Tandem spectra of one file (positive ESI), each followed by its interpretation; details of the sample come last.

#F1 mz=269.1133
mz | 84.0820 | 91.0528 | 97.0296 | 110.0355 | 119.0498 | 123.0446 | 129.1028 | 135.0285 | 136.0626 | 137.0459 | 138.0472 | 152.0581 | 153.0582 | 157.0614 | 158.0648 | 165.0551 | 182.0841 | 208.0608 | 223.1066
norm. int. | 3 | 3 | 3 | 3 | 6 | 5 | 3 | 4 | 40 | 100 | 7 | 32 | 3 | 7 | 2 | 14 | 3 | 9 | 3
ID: Best ion formula, uncertain: C12H17N2O5+. A better scan would help confirm this. It comes off at 1.0 min.

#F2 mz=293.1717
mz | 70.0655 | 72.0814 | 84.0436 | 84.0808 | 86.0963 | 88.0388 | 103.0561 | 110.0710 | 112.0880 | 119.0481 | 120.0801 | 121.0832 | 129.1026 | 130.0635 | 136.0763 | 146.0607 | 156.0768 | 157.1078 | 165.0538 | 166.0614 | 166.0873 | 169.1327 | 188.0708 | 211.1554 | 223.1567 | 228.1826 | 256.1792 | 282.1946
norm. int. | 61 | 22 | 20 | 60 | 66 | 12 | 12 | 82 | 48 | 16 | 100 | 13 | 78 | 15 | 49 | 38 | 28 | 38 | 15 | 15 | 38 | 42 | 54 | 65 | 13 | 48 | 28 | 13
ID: By mass alone: 156.0768 C6H10N3O2+, 110.0710 C5H8N3+, 88.0388 C3H6NO2+, 86.0963 C5H12N+, 84.0808 C5H10N+, 72.0814 C4H10N+, 70.0655 C4H8N+. It comes off at 3.4 min.

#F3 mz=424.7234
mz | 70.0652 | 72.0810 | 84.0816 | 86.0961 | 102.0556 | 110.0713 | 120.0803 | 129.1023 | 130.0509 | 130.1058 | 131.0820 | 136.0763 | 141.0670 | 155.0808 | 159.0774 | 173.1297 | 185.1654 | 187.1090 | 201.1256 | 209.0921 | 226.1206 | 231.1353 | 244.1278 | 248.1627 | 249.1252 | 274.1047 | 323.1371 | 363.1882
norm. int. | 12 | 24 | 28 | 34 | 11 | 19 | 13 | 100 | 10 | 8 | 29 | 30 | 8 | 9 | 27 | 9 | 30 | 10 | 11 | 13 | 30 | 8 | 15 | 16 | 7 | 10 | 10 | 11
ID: By mass alone: 136.0763 C8H10NO+, 130.0509 C5H8NO3+, 120.0803 C8H10N+, 110.0713 C5H8N3+, 102.0556 C4H8NO2+, 86.0961 C5H12N+, 84.0816 C5H10N+, 72.0810 C4H10N+, 70.0652 C4H8N+. It comes off at 3.4 min.

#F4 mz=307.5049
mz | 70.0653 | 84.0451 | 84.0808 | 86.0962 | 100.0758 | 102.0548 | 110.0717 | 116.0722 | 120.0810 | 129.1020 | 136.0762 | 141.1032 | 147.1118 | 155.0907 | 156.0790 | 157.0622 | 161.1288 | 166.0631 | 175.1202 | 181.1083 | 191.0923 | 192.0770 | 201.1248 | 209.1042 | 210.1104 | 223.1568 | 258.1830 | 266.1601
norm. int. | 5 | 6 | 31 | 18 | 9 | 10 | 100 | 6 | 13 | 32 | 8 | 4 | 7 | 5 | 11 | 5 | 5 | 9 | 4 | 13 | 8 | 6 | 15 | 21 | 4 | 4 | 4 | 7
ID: By mass alone: 102.0548 C4H8NO2+, 86.0962 C5H12N+, 84.0808 C5H10N+, 84.0451 C4H6NO+. It comes off at 3.4 min.

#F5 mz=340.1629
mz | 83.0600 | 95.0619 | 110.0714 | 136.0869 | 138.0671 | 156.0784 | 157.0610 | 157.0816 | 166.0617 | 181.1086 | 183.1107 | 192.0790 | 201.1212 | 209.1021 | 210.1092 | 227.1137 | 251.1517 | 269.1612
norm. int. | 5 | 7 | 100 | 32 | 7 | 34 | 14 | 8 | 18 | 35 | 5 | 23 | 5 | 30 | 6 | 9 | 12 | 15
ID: Ranked ion formulas (unconfirmed): C14H22N5O5+, score 0.15. By mass alone: 157.0610 C6H9N2O3+, 136.0869 C7H10N3+. It comes off at 1.4 min.

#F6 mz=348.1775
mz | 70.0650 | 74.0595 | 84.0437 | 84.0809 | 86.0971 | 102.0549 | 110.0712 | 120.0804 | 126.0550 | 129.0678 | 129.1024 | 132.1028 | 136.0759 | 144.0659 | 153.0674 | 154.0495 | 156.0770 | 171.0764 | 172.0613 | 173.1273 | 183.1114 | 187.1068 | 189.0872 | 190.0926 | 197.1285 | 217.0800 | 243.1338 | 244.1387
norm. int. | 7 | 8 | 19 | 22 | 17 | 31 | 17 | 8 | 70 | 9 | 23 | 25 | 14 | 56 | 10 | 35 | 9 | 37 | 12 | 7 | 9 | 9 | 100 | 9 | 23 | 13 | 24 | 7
assignment | C4H8N+ | C3H8NO+ | C4H6NO+ | C5H10N+ | C5H12N+ | C4H8NO2+ | C5H8N3+ | C8H10N+ | C6H8NO2+ | - | C6H13N2O+ | C6H14NO2+ | C8H10NO+ | C6H10NO3+ | - | C7H8NO3+ | C6H10N3O2+ | C7H11N2O3+ | C7H10NO4+ | - | - | - | C7H13N2O4+ | - | C10H17N2O2+ | - | C11H19N2O4+ | -
ID: Tentatively Ser-Glu-Ile, CCC(C)C(NC(=O)C(CCC(=O)O)NC(=O)C(N)CO)C(=O)O or a related isomer (C14H25N3O7, [M+H]+). It comes off at 3.2 min.
Chance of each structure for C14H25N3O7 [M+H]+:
- Ser-Glu-Leu, CC(C)CC(NC(=O)C(CCC(=O)O)NC(=O)C(N)CO)C(=O)O, p=0.12
- Ser-Glu-Ile, CCC(C)C(NC(=O)C(CCC(=O)O)NC(=O)C(N)CO)C(=O)O, p=0.10
- not listed, p=0.78

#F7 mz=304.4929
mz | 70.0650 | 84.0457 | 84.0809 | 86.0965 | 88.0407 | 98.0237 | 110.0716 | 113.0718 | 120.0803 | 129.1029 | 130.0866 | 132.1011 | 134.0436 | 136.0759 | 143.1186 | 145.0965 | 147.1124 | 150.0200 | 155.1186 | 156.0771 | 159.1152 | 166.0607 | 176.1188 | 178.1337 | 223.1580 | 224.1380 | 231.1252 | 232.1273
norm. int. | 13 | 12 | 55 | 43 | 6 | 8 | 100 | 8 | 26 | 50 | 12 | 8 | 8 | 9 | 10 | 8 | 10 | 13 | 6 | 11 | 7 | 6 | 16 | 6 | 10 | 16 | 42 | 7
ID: By mass alone: 98.0237 C4H4NO2+, 86.0965 C5H12N+, 84.0809 C5H10N+, 70.0650 C4H8N+. It comes off at 3.4 min.

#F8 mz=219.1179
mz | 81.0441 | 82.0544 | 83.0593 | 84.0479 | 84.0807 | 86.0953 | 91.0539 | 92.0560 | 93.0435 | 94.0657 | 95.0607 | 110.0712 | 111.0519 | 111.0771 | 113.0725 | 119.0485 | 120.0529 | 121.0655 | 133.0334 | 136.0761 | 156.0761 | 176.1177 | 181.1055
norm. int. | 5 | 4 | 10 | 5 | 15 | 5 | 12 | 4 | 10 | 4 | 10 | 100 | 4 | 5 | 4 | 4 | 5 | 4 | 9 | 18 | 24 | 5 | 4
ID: By mass alone: 91.0539 C7H7+, 84.0807 C5H10N+. It comes off at 0.6 min.

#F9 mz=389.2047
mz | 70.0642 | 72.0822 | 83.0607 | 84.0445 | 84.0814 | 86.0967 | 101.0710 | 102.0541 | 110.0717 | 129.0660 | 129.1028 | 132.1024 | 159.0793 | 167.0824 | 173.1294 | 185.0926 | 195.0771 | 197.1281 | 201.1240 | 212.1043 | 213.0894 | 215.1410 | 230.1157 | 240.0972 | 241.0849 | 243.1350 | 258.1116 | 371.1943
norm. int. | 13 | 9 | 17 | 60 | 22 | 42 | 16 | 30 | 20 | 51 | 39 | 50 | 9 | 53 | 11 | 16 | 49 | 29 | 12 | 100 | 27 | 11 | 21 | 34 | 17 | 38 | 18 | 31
assignment | - | - | C4H7N2+ | C4H6NO+ | C5H10N+ | C5H12N+ | C4H9N2O+ | - | C5H8N3+ | C5H9N2O2+ | C6H13N2O+ | C6H14NO2+ | - | C8H11N2O2+ | C8H17N2O2+ | C8H13N2O3+ | C9H11N2O3+ | C10H17N2O2+ | C9H17N2O3+ | C9H14N3O3+ | C12H11N3O+• | C13H17N3+• | - | C10H14N3O4+ | C13H11N3O2+• | C11H19N2O4+ | - | C16H27N4O6+ (H2O lost)
ID: Tentatively Glu-Gln-Leu, CC(C)CC(NC(=O)C(CCC(N)=O)NC(=O)C(N)CCC(=O)O)C(=O)O or a related isomer (C16H28N4O7, [M+H]+). It comes off at 3.3 min.
Chance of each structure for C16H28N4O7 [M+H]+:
- Glu-Gln-Leu, CC(C)CC(NC(=O)C(CCC(N)=O)NC(=O)C(N)CCC(=O)O)C(=O)O, p=0.19
- Gln-Glu-Ile, CCC(C)C(NC(=O)C(CCC(=O)O)NC(=O)C(N)CCC(N)=O)C(=O)O, p=0.06
- Gln-Glu-Leu, CC(C)CC(NC(=O)C(CCC(=O)O)NC(=O)C(N)CCC(N)=O)C(=O)O, p=0.05
- Glu-Gln-Ile, CCC(C)C(NC(=O)C(CCC(N)=O)NC(=O)C(N)CCC(=O)O)C(=O)O, p=0.04
- not listed, p=0.66

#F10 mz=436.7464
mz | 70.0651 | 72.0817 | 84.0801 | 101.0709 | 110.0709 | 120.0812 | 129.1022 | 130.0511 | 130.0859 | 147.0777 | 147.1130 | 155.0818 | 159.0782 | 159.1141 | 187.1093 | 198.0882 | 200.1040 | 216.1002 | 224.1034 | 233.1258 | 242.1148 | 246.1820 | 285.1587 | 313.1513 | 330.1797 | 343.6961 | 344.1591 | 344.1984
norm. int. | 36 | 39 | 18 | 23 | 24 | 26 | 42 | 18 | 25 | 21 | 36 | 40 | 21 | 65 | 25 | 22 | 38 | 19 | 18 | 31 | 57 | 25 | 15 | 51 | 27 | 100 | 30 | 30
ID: By mass alone: 147.1130 C6H15N2O2+, 130.0511 C5H8NO3+, 120.0812 C8H10N+, 110.0709 C5H8N3+, 101.0709 C4H9N2O+, 84.0801 C5H10N+, 72.0817 C4H10N+, 70.0651 C4H8N+. It comes off at 3.3 min.

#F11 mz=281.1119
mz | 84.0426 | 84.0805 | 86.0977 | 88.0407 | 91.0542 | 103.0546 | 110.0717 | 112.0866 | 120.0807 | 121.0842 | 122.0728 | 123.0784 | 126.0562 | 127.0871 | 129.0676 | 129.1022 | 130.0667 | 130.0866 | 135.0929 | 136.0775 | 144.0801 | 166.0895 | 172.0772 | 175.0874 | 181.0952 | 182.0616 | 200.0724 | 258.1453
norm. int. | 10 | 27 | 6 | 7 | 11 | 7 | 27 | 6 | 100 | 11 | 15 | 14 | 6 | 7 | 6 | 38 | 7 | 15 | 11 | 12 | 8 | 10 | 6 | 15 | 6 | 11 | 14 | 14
assignment | - | C5H10N+ | - | - | C7H7+ | C8H7+ | - | - | C8H10N+ | - | C8H10O+• | - | C6H8NO2+ | C6H11N2O+ | - | C6H13N2O+ | - | C6H12NO2+ | C8H11N2+ | - | - | - | - | C10H11N2O+ | - | - | - | -
ID: Likely Asp-Phe, NC(CC(=O)O)C(=O)NC(Cc1ccccc1)C(=O)O or a close isomer (C13H16N2O5, [M+H]+). Likely class: Carboxylic acids and derivatives. It comes off at 3.1 min.
Chance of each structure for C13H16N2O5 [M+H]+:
- Asp-Phe, NC(CC(=O)O)C(=O)NC(Cc1ccccc1)C(=O)O, p=0.81
- not listed, p=0.19

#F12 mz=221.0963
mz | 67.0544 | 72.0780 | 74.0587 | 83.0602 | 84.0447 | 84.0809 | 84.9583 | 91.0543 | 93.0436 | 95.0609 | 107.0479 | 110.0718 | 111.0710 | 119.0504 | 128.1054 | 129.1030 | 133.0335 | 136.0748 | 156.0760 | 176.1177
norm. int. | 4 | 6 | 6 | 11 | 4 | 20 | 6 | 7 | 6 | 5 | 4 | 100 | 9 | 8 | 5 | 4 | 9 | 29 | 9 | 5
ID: By mass alone: 84.0809 C5H10N+, 83.0602 C4H7N2+. It comes off at 0.7 min.

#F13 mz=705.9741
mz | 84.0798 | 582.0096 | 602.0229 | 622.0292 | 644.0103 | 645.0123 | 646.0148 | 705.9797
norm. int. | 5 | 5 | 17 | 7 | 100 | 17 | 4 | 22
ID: Unknown. It comes off at 2.1 min.

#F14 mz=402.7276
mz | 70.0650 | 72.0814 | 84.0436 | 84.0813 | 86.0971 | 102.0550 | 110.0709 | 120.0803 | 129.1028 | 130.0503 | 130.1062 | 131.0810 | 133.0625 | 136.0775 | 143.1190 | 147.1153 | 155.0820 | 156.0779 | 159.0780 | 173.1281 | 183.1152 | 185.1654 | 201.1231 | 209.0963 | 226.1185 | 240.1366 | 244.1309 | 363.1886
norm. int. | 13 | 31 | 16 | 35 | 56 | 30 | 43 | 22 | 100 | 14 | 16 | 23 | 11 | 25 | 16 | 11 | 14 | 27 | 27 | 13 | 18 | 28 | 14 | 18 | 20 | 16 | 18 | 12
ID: By mass alone: 143.1190 C7H15N2O+, 131.0810 C5H11N2O2+, 130.0503 C5H8NO3+, 129.1028 C6H13N2O+, 120.0803 C8H10N+, 110.0709 C5H8N3+, 102.0550 C4H8NO2+, 86.0971 C5H12N+, 84.0813 C5H10N+, 72.0814 C4H10N+, 70.0650 C4H8N+. It comes off at 3.4 min.

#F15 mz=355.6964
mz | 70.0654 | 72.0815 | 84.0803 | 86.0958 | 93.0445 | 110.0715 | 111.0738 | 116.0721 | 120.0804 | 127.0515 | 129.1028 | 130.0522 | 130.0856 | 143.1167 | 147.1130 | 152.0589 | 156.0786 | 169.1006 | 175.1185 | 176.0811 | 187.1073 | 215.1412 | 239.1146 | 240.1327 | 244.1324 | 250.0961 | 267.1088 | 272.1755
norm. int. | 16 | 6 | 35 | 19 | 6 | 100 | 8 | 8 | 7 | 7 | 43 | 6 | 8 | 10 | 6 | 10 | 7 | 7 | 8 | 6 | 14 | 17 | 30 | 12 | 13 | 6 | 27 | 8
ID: By mass alone: 147.1130 C6H15N2O2+, 129.1028 C6H13N2O+, 120.0804 C8H10N+, 93.0445 C5H5N2+, 86.0958 C5H12N+, 84.0803 C5H10N+, 72.0815 C4H10N+, 70.0654 C4H8N+. It comes off at 3.2 min.

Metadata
Organism: Rattus norvegicus
Acquired on: impact
Preparation in this study: Cecal contents weighed and extracted with added solvent in deep-well plate; C18 reversed-phase UHPLC, Bruker maXis Impact, positive mode LC-MS/MS.
Study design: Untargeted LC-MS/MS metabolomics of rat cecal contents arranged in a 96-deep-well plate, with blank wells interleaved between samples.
Method: C18 reversed-phase UHPLC, positive mode, Bruker maXis Impact
Material: cecal content
Repository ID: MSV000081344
